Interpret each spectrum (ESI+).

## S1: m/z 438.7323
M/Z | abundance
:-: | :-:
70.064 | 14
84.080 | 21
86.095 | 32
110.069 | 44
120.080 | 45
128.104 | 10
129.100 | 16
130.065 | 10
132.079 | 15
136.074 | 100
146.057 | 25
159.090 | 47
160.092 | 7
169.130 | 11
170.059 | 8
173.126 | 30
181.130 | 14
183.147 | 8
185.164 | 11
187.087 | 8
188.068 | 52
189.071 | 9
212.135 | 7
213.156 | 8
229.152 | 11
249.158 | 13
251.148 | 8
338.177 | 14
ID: Low-mass fragments fit 130.065 C9H8N+, 86.095 C5H12N+, 84.080 C5H10N+, 70.064 C4H8N+. Formula: undetermined. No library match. RT = 217 s

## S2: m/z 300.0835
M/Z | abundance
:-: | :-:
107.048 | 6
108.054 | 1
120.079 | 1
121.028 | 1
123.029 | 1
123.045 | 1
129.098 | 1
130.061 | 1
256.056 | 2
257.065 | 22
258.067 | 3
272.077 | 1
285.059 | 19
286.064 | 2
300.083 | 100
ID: Ion C16H14NO5+, likely [M+H]+ of C16H13NO5; structure open. This scan alone may not settle the call. RT = 218 s.
Peak assignments: m/z 300.083 precursor; m/z 123.029 C3H7O5+; m/z 121.028 C7H5O2+; m/z 107.048 C7H7O+

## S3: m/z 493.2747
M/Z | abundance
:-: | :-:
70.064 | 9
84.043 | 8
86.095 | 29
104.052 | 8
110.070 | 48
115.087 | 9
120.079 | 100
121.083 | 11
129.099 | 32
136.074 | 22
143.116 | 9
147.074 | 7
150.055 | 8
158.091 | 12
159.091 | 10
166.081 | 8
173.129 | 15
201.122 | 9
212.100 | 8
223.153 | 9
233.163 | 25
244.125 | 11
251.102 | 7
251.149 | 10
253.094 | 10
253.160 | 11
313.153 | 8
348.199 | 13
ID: Low-mass fragments fit 147.074 C5H11N2O3+, 115.087 C5H11N2O+, 86.095 C5H12N+, 70.064 C4H8N+. Formula: undetermined. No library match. RT = 218 s

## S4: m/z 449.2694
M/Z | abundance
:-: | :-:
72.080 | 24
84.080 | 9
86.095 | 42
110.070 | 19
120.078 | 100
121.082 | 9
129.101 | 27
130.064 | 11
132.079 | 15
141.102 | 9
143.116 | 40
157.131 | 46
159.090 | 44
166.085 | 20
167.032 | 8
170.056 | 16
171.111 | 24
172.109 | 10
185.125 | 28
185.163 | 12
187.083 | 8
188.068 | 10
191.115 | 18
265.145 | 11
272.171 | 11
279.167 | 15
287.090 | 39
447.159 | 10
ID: Low-mass fragments fit 86.095 C5H12N+, 84.080 C5H10N+, 72.080 C4H10N+. Formula: undetermined. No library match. RT = 218 s

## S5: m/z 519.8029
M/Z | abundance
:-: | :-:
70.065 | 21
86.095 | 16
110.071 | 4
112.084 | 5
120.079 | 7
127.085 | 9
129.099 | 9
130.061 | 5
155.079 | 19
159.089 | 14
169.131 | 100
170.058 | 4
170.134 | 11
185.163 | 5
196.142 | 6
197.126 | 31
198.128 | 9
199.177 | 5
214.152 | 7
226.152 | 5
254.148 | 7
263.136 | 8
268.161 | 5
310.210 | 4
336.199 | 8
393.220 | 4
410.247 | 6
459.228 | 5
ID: Low-mass fragments fit 86.095 C5H12N+, 70.065 C4H8N+. Formula: undetermined. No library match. RT = 220 s

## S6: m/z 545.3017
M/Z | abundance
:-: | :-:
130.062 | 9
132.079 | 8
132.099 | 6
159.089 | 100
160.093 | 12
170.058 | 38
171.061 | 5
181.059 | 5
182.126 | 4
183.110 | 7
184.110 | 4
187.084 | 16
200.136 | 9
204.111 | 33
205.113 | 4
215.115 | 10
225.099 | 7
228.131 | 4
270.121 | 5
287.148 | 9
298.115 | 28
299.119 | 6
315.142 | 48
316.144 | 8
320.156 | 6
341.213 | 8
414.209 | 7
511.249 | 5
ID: Formula: undetermined. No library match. RT = 220 s

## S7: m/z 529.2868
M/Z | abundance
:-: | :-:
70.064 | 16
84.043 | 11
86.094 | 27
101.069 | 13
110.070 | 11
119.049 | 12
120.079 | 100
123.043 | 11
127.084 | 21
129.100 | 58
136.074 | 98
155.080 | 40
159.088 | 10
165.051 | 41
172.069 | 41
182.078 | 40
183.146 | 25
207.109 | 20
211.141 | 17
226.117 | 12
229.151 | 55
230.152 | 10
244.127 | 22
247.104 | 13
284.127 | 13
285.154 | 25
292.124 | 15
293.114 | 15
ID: Low-mass fragments fit 172.069 C6H10N3O3+, 101.069 C4H9N2O+, 70.064 C4H8N+. Formula: undetermined. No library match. RT = 223 s

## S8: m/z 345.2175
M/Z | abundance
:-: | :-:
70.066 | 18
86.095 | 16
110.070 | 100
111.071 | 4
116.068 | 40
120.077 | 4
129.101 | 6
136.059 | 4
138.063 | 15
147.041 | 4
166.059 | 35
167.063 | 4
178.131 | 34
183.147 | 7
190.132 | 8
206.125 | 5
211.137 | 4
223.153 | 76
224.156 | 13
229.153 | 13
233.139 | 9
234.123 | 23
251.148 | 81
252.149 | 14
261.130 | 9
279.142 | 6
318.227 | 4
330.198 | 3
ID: Probably not a sample metabolite as such: magnesium adduct ion, MgC13H34N2O5Na+. RT = 225 s

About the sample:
Sample origin: Mus musculus
Instrument: impact
Study design: Untargeted LC-MS/MS metabolomics of a large set of mouse-derived samples arranged in 96-well plates, with solvent blanks, 50% methanol controls and standard mix QCs.
Method: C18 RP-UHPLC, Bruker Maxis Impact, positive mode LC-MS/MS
